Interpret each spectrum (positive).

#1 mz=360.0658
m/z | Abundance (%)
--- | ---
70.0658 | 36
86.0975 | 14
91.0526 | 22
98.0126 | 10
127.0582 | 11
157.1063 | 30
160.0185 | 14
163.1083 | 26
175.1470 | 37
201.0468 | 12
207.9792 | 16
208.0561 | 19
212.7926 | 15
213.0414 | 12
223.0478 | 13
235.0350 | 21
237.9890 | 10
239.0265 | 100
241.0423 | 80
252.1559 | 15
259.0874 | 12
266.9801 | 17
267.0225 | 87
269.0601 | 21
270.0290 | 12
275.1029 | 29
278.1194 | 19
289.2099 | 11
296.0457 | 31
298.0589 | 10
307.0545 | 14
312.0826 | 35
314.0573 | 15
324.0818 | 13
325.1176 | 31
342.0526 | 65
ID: Fragments with one fitting formula: 86.0975 C5H12N+, 70.0658 C4H8N+. Possible markers: 70.0658 (proline immonium).

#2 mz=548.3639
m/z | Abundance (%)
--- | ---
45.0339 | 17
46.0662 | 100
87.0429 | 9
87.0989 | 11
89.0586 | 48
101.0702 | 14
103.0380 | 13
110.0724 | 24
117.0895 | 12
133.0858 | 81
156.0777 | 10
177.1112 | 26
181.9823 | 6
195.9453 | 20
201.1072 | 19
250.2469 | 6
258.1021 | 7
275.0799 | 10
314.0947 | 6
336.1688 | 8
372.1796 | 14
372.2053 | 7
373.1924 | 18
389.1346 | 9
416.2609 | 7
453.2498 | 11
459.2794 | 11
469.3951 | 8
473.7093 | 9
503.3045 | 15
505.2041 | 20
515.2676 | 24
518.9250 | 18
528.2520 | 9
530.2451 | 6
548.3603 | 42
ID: Losses from the precursor: C2H7N to 503.3045. Fragments with one fitting formula: 103.0380 C4H7O3+, 101.0702 C4H9N2O+, 89.0586 C4H9O2+, 87.0429 C4H7O2+, 46.0662 C2H8N+, 45.0339 C2H5O+. Possible markers: 89.0586 (polyethylene glycol unit).

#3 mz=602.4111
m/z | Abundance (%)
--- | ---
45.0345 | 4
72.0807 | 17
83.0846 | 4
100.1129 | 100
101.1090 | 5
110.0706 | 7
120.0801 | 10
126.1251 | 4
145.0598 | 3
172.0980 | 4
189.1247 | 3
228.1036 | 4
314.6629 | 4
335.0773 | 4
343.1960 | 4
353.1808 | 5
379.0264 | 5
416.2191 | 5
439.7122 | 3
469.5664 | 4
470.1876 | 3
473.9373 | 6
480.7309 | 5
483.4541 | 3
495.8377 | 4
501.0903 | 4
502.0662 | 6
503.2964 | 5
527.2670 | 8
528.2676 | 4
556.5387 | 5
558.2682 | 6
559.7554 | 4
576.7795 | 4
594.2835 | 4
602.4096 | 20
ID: Fragments with one fitting formula: 120.0801 C8H10N+, 100.1129 C6H14N+, 72.0807 C4H10N+.

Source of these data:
Organism or sample type: Homo sapiens
Acquired on: 6545 Q-TOF LC/MS
Dataset: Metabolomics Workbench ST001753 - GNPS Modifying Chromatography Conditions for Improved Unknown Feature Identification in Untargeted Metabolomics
